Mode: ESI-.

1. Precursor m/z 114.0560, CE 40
strong (>30%): 114.0561 [C5H8NO2- (precursor)]
weak (<5%): 58.9277 66.0350 [C4H4N- (CH4O2 lost)] 86.0254 [C3H4NO2- (C2H4 lost)]
Ion C5H8NO2-, likely [M-H]- of C5H9NO2; structure open. (p = 0.89). It comes off at 4.2 min.
Chance of each structure for C5H9NO2 [M-H]-: 0.08 Pleurocybellaziridin, CC1(C)NC1C(=O)O; 0.03 N-Allylglycine, C=CCNCC(=O)O; 0.89 not listed

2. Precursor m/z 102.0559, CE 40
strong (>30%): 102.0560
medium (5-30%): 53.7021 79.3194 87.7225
Ion formula C4H8NO2-; adduct and structure open. A better scan would help confirm this. The spectrum may be mixed. It comes off at 4.5 min.

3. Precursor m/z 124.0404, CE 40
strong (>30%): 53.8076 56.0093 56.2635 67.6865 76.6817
Ion formula C6H6NO2-; adduct and structure open. A better scan would help confirm this. Some main peaks are unassigned, so the spectrum may be mixed. It comes off at 4.4 min.

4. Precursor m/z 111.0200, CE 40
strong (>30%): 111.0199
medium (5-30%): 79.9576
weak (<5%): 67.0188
Ion formula C4H3N2O2-; adduct and structure open. It comes off at 4.0 min.

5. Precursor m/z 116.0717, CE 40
strong (>30%): 59.0137 [C2H3O2- (C3H7N lost)]
Ion formula C5H10NO2-; adduct and structure open. (p = 1.00). It comes off at 4.3 min.

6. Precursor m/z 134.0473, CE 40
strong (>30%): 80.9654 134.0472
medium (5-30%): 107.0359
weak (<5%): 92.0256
Ion formula C5H4N5-; adduct and structure open. It comes off at 4.4 min.

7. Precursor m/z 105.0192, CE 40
strong (>30%): 59.0137 [C2H3O2- (CH2O2 lost)] 85.0000 105.0191 [C3H5O4- (precursor)]
Ion formula C3H5O4-; adduct and structure open. A better scan would help confirm this. (p = 0.98). It comes off at 4.1 min.

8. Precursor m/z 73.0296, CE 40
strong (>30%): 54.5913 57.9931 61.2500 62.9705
Ion formula C3H5O2-; adduct and structure open. Possibly formed in the source. Some main peaks are unassigned, so the spectrum may be mixed. It comes off at 4.6 min.

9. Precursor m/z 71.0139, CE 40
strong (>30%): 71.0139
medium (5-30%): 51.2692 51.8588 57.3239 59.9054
Ion formula C3H3O2-; adduct and structure open. Possibly formed in the source. It comes off at 4.5 min.

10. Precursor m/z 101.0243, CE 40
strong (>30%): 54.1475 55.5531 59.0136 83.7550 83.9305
Ion formula C4H5O3-; adduct and structure open. A better scan would help confirm this. Some main peaks are unassigned, so the spectrum may be mixed. It comes off at 4.2 min.

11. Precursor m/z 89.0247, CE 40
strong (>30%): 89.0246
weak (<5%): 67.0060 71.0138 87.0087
Ion C3H5O3-, likely [M-H]- of C3H6O3; structure open. It comes off at 4.4 min.

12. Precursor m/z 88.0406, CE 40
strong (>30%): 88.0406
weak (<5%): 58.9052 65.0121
Ion formula C3H6NO2-; adduct and structure open. A better scan would help confirm this. It comes off at 4.6 min.

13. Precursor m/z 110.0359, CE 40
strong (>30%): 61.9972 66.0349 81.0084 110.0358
Ion C4H4N3O-, likely [M-H]- of C4H5N3O; structure open. The spectrum may be mixed. It comes off at 4.6 min.

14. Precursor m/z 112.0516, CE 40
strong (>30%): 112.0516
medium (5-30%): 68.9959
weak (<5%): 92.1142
Ion formula C4H6N3O-; adduct and structure open. A better scan would help confirm this. It comes off at 4.0 min.

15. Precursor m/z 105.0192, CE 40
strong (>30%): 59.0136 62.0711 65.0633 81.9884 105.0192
Ion formula C3H5O4-; adduct and structure open. It comes off at 4.6 min.

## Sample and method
Organism or sample type: Homo sapiens
Mass spectrometer: Thermo Q Exactive Plus Orbitrap
Study design: Metabolomics of myeloid cells isolated from glioblastoma patients, comparing tumor-infiltrating cells with peripheral blood cells. The study examines the creatine pathway in tumor-associated myeloid cells.
Material: peripheral blood myeloid cells
Clinical group: glioblastoma
Run details: treatment: PBMC; chromatography: HILIC; Water''s Xbridge amide (100 x 3mm, 3.5 um)
Data set: Title: Myeloid cell-derived creatine in the hypoxic niche promotes glioblastoma growth
